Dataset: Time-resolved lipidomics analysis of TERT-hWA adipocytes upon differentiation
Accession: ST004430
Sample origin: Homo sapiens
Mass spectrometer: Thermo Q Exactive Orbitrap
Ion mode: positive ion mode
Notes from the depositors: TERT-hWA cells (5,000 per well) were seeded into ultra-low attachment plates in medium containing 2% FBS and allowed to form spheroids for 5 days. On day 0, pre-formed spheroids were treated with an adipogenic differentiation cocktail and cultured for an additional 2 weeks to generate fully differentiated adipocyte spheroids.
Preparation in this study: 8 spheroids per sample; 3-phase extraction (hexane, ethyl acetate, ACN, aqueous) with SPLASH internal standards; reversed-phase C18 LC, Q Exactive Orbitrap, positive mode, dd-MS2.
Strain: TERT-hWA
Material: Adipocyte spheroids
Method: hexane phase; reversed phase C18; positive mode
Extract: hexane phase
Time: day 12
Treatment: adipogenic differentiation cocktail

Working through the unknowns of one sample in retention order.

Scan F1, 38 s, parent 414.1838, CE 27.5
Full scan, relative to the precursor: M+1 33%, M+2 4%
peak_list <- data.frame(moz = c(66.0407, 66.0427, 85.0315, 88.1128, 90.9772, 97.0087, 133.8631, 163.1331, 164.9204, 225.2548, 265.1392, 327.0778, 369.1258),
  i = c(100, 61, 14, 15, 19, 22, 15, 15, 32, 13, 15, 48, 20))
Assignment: Losses from the precursor: C2H7N to 369.1258. Fragments with one fitting formula: 163.1331 C8H19O3+, 88.1128 C5H14N+.

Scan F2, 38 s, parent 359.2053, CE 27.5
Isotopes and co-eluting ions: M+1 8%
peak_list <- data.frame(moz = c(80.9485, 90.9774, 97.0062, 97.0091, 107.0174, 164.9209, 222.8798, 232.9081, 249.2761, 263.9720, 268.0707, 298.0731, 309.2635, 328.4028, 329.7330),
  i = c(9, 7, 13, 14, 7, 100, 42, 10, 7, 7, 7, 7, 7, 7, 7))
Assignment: Best ion formula, uncertain: C21H28NO4+. The selected precursor is its M+1 isotope peak.

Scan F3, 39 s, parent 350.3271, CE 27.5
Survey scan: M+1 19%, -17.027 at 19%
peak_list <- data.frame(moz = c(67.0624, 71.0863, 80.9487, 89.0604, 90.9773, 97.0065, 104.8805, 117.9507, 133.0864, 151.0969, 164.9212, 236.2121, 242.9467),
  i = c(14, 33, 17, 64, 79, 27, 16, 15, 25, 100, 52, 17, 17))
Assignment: Composition C19H44NO4+; not identified further. A better scan would help confirm this.

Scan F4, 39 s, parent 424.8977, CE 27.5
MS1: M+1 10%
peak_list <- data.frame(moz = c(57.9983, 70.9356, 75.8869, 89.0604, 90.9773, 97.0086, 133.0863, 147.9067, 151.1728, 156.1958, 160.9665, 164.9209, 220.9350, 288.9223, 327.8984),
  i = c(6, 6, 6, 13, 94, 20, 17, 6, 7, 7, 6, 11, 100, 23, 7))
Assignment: Reads as inorganic or metal-containing ion. Estimated probability 0.80.

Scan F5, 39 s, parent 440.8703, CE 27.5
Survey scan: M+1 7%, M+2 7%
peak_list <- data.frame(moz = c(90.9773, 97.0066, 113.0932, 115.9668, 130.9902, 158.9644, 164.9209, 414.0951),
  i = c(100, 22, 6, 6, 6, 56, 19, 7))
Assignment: Reads as inorganic or metal-containing ion. Estimated probability 0.80.

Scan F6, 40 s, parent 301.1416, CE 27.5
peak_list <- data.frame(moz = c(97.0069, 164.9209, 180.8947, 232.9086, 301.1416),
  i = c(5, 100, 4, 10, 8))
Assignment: Composition C16H22NaO4+; not identified further. This ion alone may not settle the call. Some main peaks are unassigned, so the spectrum may be mixed. The spectrum may be mixed.

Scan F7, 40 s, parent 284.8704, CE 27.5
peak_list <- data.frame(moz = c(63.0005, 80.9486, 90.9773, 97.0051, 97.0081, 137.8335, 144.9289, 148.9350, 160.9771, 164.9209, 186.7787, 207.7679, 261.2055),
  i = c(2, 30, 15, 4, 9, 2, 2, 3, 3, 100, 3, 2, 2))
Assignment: Reads as inorganic or metal-containing ion. Estimated probability 0.80. The spectrum may be mixed.

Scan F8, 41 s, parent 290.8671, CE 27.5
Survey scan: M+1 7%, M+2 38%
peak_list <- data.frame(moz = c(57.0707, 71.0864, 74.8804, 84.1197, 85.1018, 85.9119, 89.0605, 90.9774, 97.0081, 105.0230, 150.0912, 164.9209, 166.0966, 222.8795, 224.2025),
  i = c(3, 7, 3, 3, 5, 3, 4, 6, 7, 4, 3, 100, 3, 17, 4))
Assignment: Reads as inorganic or metal-containing ion. Estimated probability 0.80.

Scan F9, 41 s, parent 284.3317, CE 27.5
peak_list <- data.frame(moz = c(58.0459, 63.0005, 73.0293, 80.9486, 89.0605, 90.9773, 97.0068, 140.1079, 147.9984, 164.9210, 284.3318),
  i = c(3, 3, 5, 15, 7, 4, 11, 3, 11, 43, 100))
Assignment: Fragments with one fitting formula: 73.0293 C3H5O2+. The spectrum may be mixed.

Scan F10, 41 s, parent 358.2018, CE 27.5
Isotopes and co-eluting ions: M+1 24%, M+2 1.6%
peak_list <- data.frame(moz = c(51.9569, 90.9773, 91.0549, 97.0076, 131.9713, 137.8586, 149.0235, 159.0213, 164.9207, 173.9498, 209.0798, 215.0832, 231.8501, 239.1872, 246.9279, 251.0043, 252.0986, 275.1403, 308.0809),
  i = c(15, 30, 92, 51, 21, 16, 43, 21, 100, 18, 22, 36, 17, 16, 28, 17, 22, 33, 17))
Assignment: Best ion formula, uncertain: C21H28NO4+. Some main peaks are unassigned, so the spectrum may be mixed.

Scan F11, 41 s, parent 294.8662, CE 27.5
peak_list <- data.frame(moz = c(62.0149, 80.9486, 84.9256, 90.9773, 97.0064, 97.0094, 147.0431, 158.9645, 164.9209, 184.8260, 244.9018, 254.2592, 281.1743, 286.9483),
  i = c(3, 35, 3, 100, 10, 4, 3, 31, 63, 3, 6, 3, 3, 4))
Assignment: Reads as inorganic or metal-containing ion. Estimated probability 0.80. The spectrum may be mixed.

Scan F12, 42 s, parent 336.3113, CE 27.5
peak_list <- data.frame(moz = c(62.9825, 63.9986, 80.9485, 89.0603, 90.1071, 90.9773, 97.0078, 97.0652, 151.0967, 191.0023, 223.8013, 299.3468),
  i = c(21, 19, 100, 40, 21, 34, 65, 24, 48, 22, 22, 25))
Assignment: Composition C18H42NO4+; not identified further. A better scan would help confirm this. Some main peaks are unassigned, so the spectrum may be mixed. The spectrum may be mixed.

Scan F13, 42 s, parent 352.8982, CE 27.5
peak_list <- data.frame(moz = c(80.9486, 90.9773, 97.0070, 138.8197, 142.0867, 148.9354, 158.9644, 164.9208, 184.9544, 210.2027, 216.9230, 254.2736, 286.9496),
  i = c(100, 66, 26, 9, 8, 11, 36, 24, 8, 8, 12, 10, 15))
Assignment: Reads as inorganic or metal-containing ion. Estimated probability 0.80.

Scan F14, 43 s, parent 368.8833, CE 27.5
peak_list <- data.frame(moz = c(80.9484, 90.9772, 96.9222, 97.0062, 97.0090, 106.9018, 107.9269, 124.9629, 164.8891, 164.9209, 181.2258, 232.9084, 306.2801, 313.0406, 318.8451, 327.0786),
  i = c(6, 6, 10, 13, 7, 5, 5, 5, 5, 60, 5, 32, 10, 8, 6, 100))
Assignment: Reads as inorganic or metal-containing ion. Estimated probability 0.80. The spectrum may be mixed.

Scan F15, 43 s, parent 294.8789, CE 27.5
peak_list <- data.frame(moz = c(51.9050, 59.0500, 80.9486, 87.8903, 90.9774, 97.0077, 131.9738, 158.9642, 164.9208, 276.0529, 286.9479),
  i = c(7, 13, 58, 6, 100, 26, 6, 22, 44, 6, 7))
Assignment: Reads as inorganic or metal-containing ion. Estimated probability 0.80. The spectrum may be mixed.

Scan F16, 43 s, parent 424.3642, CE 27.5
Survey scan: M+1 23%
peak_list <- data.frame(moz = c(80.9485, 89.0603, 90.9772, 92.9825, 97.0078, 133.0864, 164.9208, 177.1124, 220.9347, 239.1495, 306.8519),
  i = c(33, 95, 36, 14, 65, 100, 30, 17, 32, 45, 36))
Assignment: Likely Laureth-5, CCCCCCCCCCCCOCCOCCOCCOCCOCCO or a close isomer (C22H46O6, [M+NH4]+). Estimated probability 0.82.
Ranked candidates for C22H46O6 [M+NH4]+: Laureth-5, CCCCCCCCCCCCOCCOCCOCCOCCOCCO (0.82); other (0.18)
Fragment ions: 92.9825: CHO5+; 239.1495: C10H23O6+

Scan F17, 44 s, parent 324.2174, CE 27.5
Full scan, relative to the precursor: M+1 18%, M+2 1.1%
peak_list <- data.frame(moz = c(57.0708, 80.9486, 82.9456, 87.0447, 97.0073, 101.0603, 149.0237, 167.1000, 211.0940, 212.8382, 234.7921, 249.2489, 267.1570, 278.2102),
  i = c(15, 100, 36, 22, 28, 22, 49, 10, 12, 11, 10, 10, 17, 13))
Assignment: Composition C18H30NO4+; not identified further.

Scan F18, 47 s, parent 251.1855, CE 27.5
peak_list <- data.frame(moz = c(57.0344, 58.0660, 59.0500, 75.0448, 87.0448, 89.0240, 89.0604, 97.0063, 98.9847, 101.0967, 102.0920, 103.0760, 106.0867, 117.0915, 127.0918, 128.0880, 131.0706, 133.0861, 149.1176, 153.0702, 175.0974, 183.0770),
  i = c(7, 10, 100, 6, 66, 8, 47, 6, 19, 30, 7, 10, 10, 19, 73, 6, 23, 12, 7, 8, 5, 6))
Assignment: Best ion formula, uncertain: C12H27O5+. Estimated probability 0.89. The spectrum may be mixed.
Fragment ions: 57.0344: C3H5O+; 59.0500: C3H7O+; 75.0448: C3H7O2+; 87.0448: C4H7O2+; 89.0240: C3H5O3+; 89.0604: C4H9O2+; 101.0967: C6H13O+; 103.0760: C5H11O2+; 117.0915: C6H13O2+; 131.0706: C6H11O3+; 133.0861: C6H13O3+; 149.1176: C7H17O3+

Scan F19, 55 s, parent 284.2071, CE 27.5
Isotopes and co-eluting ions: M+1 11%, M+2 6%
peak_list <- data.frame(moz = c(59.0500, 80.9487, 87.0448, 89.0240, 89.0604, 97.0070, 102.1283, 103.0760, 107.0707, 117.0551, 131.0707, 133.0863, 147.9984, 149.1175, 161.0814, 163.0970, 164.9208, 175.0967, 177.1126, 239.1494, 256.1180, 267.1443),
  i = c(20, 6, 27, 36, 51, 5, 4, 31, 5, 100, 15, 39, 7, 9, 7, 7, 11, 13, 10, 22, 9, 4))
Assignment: Likely formula C12H26O6 ([M+NH4]+, ion C12H30NO6+). Estimated probability 0.74.
Fragment ions: 59.0500: C3H7O+; 87.0448: C4H7O2+; 89.0240: C3H5O3+; 89.0604: C4H9O2+; 103.0760: C5H11O2+; 107.0707: C4H11O3+; 117.0551: C5H9O3+; 131.0707: C6H11O3+; 133.0863: C6H13O3+; 149.1175: C7H17O3+; 239.1494: C10H23O6+

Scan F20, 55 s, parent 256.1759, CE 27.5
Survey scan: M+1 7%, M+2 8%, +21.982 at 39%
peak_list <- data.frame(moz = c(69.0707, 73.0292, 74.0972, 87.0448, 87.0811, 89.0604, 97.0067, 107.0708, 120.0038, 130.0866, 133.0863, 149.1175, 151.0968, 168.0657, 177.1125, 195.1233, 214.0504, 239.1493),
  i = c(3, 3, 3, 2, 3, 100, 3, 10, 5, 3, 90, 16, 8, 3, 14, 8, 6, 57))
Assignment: [M+NH4]+ of C10H22O6, probably pentaethylene glycol, OCCOCCOCCOCCOCCO. Class: Organooxygen compounds. Estimated probability 0.89.
Ranked candidates for C10H22O6 [M+NH4]+: pentaethylene glycol, OCCOCCOCCOCCOCCO (0.89); other (0.11)
Fragment ions: 89.0604: C4H9O2+ (piece *CCOCCO); 107.0708: C4H11O3+ (piece *OCCOCCO); 133.0863: C6H13O3+ (piece *CCOCCOCCO); 149.1175: C7H17O3+; 151.0968: C6H15O4+ (piece *OCCOCCOCCO); 177.1125: C8H17O4+ (piece *CCOCCOCCOCCO); 195.1233: C8H19O5+ (piece *OCCOCCOCCOCCO); 239.1493: C10H23O6+

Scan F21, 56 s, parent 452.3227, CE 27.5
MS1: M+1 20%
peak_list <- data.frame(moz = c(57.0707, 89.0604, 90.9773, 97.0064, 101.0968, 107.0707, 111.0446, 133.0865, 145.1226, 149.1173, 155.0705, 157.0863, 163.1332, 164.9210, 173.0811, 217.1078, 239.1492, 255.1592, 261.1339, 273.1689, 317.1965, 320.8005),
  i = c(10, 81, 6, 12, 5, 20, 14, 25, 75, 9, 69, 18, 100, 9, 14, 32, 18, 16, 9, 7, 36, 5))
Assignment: [M+NH4]+ of C22H42O8, probably Bis[2-(2-butoxyethoxy)ethyl] hexandioate, CCCCOCCOCCOC(=O)CCCCC(=O)OCCOCCOCCCC. Estimated probability 0.71.
Ranked candidates for C22H42O8 [M+NH4]+: Bis[2-(2-butoxyethoxy)ethyl] hexandioate, CCCCOCCOCCOC(=O)CCCCC(=O)OCCOCCOCCCC (0.71); other (0.29)
Fragment ions: 57.0707: C4H9+ (piece *CCCC); 89.0604: C4H9O2+; 101.0968: C6H13O+ (piece *CCOCCCC); 107.0707: C4H11O3+; 111.0446: C6H7O2+; 133.0865: C6H13O3+; 145.1226: C8H17O2+ (piece *CCOCCOCCCC); 149.1173: C7H17O3+; 155.0705: C8H11O3+; 157.0863: C8H13O3+; 163.1332: C8H19O3+ (piece *OCCOCCOCCCC); 173.0811: C8H13O4+; 217.1078: C10H17O5+; 239.1492: C10H23O6+

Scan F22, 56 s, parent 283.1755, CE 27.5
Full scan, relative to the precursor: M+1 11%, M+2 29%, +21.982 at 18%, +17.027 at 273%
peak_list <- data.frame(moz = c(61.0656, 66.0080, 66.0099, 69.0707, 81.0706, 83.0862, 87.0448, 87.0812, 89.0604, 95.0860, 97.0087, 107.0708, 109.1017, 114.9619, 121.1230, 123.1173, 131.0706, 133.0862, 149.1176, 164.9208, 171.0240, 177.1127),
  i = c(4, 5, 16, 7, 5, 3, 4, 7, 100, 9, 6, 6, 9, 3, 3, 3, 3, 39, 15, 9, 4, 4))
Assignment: [M+H]+ of C12H26O7, probably Hexaethylene glycol, OCCOCCOCCOCCOCCOCCO. Estimated probability 0.78.
Ranked candidates for C12H26O7 [M+H]+: Hexaethylene glycol, OCCOCCOCCOCCOCCOCCO (0.78); other (0.22)
Fragment ions: 66.0099: C4H2O+•; 69.0707: C5H9+; 81.0706: C6H9+; 87.0448: C4H7O2+; 87.0812: C5H11O+; 89.0604: C4H9O2+ (piece *CCOCCO); 95.0860: C7H11+; 107.0708: C4H11O3+ (piece *OCCOCCO); 109.1017: C8H13+; 133.0862: C6H13O3+ (piece *CCOCCOCCO); 149.1176: C7H17O3+
